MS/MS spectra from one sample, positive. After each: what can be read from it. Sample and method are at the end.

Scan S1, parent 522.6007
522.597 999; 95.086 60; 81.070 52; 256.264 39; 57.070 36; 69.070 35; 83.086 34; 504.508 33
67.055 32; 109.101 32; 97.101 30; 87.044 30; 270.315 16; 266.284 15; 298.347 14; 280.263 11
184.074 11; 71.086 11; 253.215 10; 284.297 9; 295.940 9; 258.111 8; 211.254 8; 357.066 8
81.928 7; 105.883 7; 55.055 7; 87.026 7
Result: Best ion formula, uncertain: C36H76N+. A better scan would help confirm this. It comes off at 450 s.

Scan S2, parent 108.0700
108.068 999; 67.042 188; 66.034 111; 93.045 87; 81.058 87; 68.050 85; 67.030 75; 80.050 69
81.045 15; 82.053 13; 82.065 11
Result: Low-mass fragments fit 93.045 C5H5N2+, 81.045 C4H5N2+, 80.050 C5H6N+, 68.050 C4H6N+, 67.030 C3H3N2+, 66.034 C4H4N+. It comes off at 452 s.

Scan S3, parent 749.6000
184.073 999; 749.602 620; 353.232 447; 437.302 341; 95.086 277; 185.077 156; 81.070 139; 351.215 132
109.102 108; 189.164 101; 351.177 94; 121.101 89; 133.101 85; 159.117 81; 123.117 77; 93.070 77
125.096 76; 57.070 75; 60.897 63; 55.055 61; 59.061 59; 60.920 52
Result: Low-mass fragments fit 159.117 C12H15+, 123.117 C9H15+, 109.102 C8H13+, 95.086 C7H11+, 93.070 C7H9+, 81.070 C6H9+, 59.061 C2H7N2+, 57.070 C4H9+, 55.055 C4H7+. It comes off at 448 s.

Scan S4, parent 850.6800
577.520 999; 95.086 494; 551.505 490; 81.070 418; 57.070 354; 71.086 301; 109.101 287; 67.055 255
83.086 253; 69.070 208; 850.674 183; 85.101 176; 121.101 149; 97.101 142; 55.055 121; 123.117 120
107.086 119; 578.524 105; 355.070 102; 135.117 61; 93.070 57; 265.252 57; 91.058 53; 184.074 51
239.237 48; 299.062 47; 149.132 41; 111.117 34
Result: Low-mass fragments fit 135.117 C10H15+, 123.117 C9H15+, 109.101 C8H13+, 107.086 C8H11+, 97.101 C7H13+, 95.086 C7H11+, 93.070 C7H9+, 85.101 C6H13+, 83.086 C6H11+, 81.070 C6H9+, 71.086 C5H11+, 69.070 C5H9+, 67.055 C5H7+, 57.070 C4H9+, 55.055 C4H7+. It comes off at 457 s.

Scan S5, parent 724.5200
120.966 999; 164.008 903 C2H8NNaO4P+; 95.086 268 C7H11+; 81.070 255 C6H9+; 681.484 226 C37H71NaO7P+ loss of C2H5N; 279.268 201 C19H35O+; 69.070 194 C5H9+; 93.070 193 C7H9+
67.055 190 C5H7+; 83.086 169 C6H11+; 121.101 169; 97.065 148 C6H9O+; 69.034 140 C4H5O+; 57.070 139 C4H9+; 79.054 133 C6H7+; 145.998 132 C2H6NNaO3P+
135.117 131 C10H15+; 109.101 127 C8H13+; 97.101 127 C7H13+; 724.525 116 C39H76NNaO7P+ (precursor); 71.086 116 C5H11+; 55.055 94 C4H7+; 107.086 93 C8H11+; 441.236 77 C21H39NaO6P+
561.525 77; 361.274 77 C23H37O3+; 85.101 76 C6H13+; 86.097 68 C5H12N+
Result: Ion formula C39H76NNaO7P+; adduct and structure open. Class: Glycerophospholipids. It comes off at 460 s.

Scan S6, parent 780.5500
146.982 999 C2H5NaO4P+; 87.044 751 C4H7O2+; 59.050 490 C3H7O+; 86.097 449 C5H12N+; 95.086 187 C7H11+; 81.070 180 C6H9+; 597.484 163; 117.091 107 C6H13O2+
57.070 84 C4H9+; 123.117 60 C9H15+; 69.070 55 C5H9+; 109.101 50 C8H13+; 57.034 47 C3H5O+; 71.086 44 C5H11+; 133.101 41; 83.086 41 C6H11+
93.070 40 C7H9+; 55.055 35; 147.118 32; 721.482 31; 97.101 30; 447.341 30; 135.117 29; 575.512 28
659.369 28; 67.055 27; 619.254 26; 88.048 26
Result: Best ion formula, uncertain: C42H80NNaO8P+. It comes off at 454 s.

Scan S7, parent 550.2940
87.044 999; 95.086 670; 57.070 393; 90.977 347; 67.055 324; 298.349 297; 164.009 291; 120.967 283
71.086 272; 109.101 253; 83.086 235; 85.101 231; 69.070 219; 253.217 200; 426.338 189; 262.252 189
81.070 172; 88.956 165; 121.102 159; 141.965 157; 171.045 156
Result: Low-mass fragments fit 109.101 C8H13+, 95.086 C7H11+, 87.044 C4H7O2+, 85.101 C6H13+, 83.086 C6H11+, 81.070 C6H9+, 71.086 C5H11+, 69.070 C5H9+, 67.055 C5H7+, 57.070 C4H9+. It comes off at 461 s.

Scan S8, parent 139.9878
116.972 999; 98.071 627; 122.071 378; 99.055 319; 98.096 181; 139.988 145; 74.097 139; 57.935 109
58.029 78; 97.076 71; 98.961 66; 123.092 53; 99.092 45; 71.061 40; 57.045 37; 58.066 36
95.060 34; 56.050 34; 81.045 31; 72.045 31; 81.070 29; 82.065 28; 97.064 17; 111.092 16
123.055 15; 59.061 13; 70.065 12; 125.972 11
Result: Probably not a sample metabolite as such: nickel adduct ion, NiC4H6N2+. It comes off at 458 s.

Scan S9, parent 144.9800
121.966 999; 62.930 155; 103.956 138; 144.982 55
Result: Likely inorganic or metal-containing ion. A better scan would help confirm this. It comes off at 458 s.

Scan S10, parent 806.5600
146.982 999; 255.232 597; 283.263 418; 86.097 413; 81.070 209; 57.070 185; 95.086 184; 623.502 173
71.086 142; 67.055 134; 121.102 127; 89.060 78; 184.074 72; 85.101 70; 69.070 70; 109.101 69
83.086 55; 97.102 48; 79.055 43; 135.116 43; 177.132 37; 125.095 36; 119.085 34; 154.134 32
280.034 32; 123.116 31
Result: Low-mass fragments fit 109.101 C8H13+, 95.086 C7H11+, 89.060 C4H9O2+, 86.097 C5H12N+, 85.101 C6H13+, 83.086 C6H11+, 81.070 C6H9+, 71.086 C5H11+, 69.070 C5H9+, 67.055 C5H7+, 57.070 C4H9+. It comes off at 454 s.

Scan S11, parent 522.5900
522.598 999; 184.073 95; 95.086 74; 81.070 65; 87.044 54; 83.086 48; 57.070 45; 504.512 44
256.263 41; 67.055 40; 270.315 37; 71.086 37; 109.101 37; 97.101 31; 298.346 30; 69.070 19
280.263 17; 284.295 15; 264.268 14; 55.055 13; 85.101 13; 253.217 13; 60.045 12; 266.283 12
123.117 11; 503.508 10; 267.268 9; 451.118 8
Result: Low-mass fragments fit 123.117 C9H15+, 109.101 C8H13+, 97.101 C7H13+, 95.086 C7H11+, 87.044 C4H7O2+, 85.101 C6H13+, 83.086 C6H11+, 81.070 C6H9+, 71.086 C5H11+, 69.070 C5H9+, 67.055 C5H7+, 60.045 C2H6NO+, 57.070 C4H9+, 55.055 C4H7+. It comes off at 459 s.

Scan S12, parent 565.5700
310.310 999 C20H40NO+; 282.279 963 C18H36NO+; 281.295 303 C18H37N2+; 309.326 299 C20H41N2+; 299.304 264; 327.337 179 C20H43N2O+; 283.283 65; 311.314 35
95.086 31; 267.268 27; 71.086 26; 154.107 21; 81.070 21; 334.354 21; 69.070 20; 298.346 19
57.070 19; 63.058 18; 85.101 16; 84.053 15
Result: [M+H]+ of C36H72N2O2; probably N-[2-(hexadecanoylamino)ethyl]octadecanamide, CCCCCCCCCCCCCCCCCC(=O)NCCNC(=O)CCCCCCCCCCCCCCC or a near isomer. Class: Fatty Acyls. It comes off at 456 s.
Chance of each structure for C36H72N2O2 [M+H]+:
N-[2-(hexadecanoylamino)ethyl]octadecanamide, CCCCCCCCCCCCCCCCCC(=O)NCCNC(=O)CCCCCCCCCCCCCCC: 0.73
none of these: 0.27

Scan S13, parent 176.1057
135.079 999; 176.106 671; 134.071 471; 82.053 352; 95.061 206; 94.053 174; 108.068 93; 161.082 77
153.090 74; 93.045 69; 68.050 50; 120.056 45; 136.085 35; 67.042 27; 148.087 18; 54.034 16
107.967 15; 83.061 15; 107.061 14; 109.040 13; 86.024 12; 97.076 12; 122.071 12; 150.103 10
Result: Low-mass fragments fit 134.071 C7H8N3+. It comes off at 451 s.

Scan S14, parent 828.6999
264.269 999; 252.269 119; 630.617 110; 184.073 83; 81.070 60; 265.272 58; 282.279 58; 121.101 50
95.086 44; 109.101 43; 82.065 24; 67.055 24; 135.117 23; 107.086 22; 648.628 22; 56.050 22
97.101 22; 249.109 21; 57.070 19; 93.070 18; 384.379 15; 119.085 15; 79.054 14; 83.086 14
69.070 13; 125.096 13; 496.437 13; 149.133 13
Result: Low-mass fragments fit 81.070 C6H9+. It comes off at 453 s.

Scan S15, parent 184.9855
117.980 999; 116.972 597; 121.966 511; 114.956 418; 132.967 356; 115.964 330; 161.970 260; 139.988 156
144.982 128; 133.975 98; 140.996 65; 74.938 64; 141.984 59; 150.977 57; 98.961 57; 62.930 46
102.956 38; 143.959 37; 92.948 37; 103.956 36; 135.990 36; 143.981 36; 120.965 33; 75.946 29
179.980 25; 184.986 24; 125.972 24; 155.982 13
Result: Likely inorganic or metal-containing ion. It comes off at 455 s.

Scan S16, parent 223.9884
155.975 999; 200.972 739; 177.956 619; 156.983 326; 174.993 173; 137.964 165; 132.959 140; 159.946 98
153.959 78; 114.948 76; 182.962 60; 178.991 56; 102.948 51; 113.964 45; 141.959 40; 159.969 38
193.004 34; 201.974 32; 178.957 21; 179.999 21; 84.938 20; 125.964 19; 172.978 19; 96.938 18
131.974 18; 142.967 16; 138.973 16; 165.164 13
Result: Likely inorganic or metal-containing ion. It comes off at 460 s.

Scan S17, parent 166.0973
124.087 999 C6H10N3+ loss of C2H2O; 125.082 513; 122.071 506 C6H8N3+ loss of C2H4O; 166.098 402 C8H12N3O+ (precursor); 83.061 170 C4H7N2+ loss of C4H5NO; 148.087 102 C8H10N3+ loss of H2O; 107.060 73 C6H7N2+ loss of C2H5NO; 138.103 37
123.075 35; 59.061 32; 150.103 31; 97.076 31; 123.092 29; 109.076 29; 149.082 27; 81.045 16
123.067 14; 149.071 14; 116.972 13; 125.972 13; 111.092 13; 121.076 13; 95.060 12; 120.081 11
102.956 11
Result: Likely formula C8H11N3O ([M+H]+, ion C8H12N3O+). It comes off at 454 s.
Chance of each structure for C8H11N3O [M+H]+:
N-[(2-methylpyrimidin-4-yl)methyl]acetamide, CC(=O)NCc1ccnc(C)n1: 0.05
CC(=O)Cc1cnc(C)nc1N (in silico): 0.05
Cc1ncc(CCC=O)c(N)n1 (in silico): 0.03
none of these: 0.87

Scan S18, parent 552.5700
552.569 999 C36H74NO2+ (precursor); 268.300 280 C18H38N+; 97.065 135 C6H9O+; 142.939 129; 81.070 112 C6H9+; 95.086 98 C7H11+; 284.295 55 C18H38NO+; 534.558 46
57.070 46 C4H9+; 270.316 41 C18H40N+; 83.086 40 C6H11+; 111.081 39 C7H11O+; 298.344 38; 55.055 37 C4H7+; 286.310 35 C18H40NO+; 71.086 33 C5H11+
265.253 30 C18H33O+; 71.050 30 C4H7O+; 194.126 27; 69.070 27 C5H9+; 193.123 27; 121.101 25; 269.304 25; 163.069 25
135.117 25 C10H15+; 109.102 22; 65.018 22
Result: Best ion formula, uncertain: C36H74NO2+. It comes off at 458 s.
Chance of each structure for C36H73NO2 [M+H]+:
N-(12-hydroxyoctadecyl)octadecanamide, CCCCCCCCCCCCCCCCCC(=O)NCCCCCCCCCCCC(O)CCCCCC: 0.21
N-(18-hydroxyoctadecyl)octadecanamide, CCCCCCCCCCCCCCCCCC(=O)NCCCCCCCCCCCCCCCCCCO: 0.14
12-hydroxy-N-octadecyloctadecanamide, CCCCCCCCCCCCCCCCCCNC(=O)CCCCCCCCCCC(O)CCCCCC: 0.06
N-(10-hydroxyoctadecan-9-yl)octadecanamide, CCCCCCCCCCCCCCCCCC(=O)NC(CCCCCCCC)C(O)CCCCCCCC: 0.03
none of these: 0.56

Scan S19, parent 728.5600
339.290 999 C21H39O3+; 146.982 704; 337.274 485 C21H37O3+; 95.086 454 C7H11+; 81.070 413 C6H9+; 86.097 406 C5H12N+; 69.070 308 C5H9+; 390.275 269 C20H41NO4P+
83.086 267 C6H11+; 121.101 264; 67.055 223 C5H7+; 97.101 217 C7H13+; 109.101 215 C8H13+; 544.503 205; 668.504 196 C38H71NO6P+ loss of C3H8O; 184.073 189 C5H15NO4P+
57.070 183 C4H9+; 135.117 169 C10H15+; 55.055 159 C4H7+; 93.070 153 C7H9+; 545.514 142; 71.086 139 C5H11+; 392.294 135; 292.300 111 C20H38N+
669.502 105; 97.065 98 C6H9O+; 123.117 96 C9H15+; 57.034 95 C3H5O+
Result: Likely formula C41H78NO7P ([M+H]+, ion C41H79NO7P+). Class: Glycerophospholipids. It comes off at 459 s.

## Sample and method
Species: Homo sapiens
Mass spectrometer: Q Exactive
Extract: ethanol-water (9:1)
Material: vagina
Clinical group: healthy
Method: C18 positive ESI, Q Exactive
Title: Amerindians UrbanizationGradient
Keywords: feces, urine, skin, urban
MassIVE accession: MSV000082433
